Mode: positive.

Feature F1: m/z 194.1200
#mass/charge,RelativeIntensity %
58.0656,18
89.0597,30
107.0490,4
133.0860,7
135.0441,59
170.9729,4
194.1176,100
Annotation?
Likely formula C11H15NO2 ([M+H]+, ion C11H16NO2+). Observed at 0.9 min.
Chance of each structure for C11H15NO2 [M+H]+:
  Butyl 4-aminobenzoate, CCCCOC(=O)c1ccc(N)cc1, p=20%
  pentyl pyridine-4-carboxylate, CCCCCOC(=O)c1ccncc1, p=4%
  none of these, p=76%
Peak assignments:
  58.0656 C3H8N+
  107.0490 C7H7O+ loss of C4H9NO
  135.0441 C8H7O2+ loss of C3H9N
  194.1176 precursor

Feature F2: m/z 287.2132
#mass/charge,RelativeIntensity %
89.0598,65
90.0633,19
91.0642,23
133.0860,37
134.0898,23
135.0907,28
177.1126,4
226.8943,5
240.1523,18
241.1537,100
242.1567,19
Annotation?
No annotation. Observed at 0.7 min.

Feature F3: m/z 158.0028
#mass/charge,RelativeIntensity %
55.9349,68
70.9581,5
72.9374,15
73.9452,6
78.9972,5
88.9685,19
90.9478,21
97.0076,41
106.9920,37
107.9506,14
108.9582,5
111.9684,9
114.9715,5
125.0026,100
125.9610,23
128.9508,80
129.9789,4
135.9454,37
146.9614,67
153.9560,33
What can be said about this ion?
Reads as inorganic or metal-containing ion. Observed at 0.8 min.

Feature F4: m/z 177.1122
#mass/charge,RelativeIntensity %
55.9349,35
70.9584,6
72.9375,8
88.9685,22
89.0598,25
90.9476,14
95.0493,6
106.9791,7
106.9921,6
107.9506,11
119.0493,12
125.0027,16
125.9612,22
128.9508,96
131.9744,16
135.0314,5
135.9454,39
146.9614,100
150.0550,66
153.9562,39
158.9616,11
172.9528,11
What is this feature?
Reads as inorganic or metal-containing ion. Observed at 0.8 min.

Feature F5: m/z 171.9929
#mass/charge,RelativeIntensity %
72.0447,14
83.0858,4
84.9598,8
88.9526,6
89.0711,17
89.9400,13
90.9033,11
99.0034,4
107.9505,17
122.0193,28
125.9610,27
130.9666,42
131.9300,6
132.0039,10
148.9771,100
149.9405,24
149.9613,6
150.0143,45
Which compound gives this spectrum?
Reads as inorganic or metal-containing ion. Observed at 0.7 min.

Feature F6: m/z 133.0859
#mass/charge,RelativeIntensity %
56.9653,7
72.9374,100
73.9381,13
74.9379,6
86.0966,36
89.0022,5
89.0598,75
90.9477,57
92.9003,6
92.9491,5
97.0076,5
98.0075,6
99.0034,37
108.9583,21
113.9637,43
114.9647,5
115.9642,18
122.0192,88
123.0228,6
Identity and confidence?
Low-mass fragments fit 89.0598 C4H9O2+. Observed at 0.8 min.

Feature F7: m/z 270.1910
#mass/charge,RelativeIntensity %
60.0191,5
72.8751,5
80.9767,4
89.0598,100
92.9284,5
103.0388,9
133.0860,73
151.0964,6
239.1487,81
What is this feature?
Tentatively 2,5,8,11,14-Pentaoxahexadecan-16-ol, COCCOCCOCCOCCOCCO (C11H24O6, [M+NH4]+). Likely class: Organooxygen compounds. Observed at 0.6 min.
Chance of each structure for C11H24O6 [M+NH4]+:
  2,5,8,11,14-Pentaoxahexadecan-16-ol, COCCOCCOCCOCCOCCO, p=60%
  none of these, p=40%
Peak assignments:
  89.0598 C4H9O2+
  103.0388 C4H7O3+
  133.0860 C6H13O3+
  151.0964 C6H15O4+
  239.1487 C10H23O6+ loss of CH5N

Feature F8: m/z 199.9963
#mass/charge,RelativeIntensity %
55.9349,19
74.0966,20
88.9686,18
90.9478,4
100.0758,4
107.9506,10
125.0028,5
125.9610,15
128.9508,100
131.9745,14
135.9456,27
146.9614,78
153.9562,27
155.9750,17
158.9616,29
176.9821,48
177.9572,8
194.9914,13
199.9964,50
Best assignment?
Reads as inorganic or metal-containing ion. Observed at 0.8 min.

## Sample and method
Acquired on: Q Exactive
Preparation in this study: DDA LC-MS/MS on Q Exactive; plasma (NIST SRM 1950) alone or spiked with PEG or swab extract.
Method: DDA, Q Exactive
Material: polyethylene glycol
Run type: standard
Project: KendrickMassFilter EvaluationDataset PUBLIC
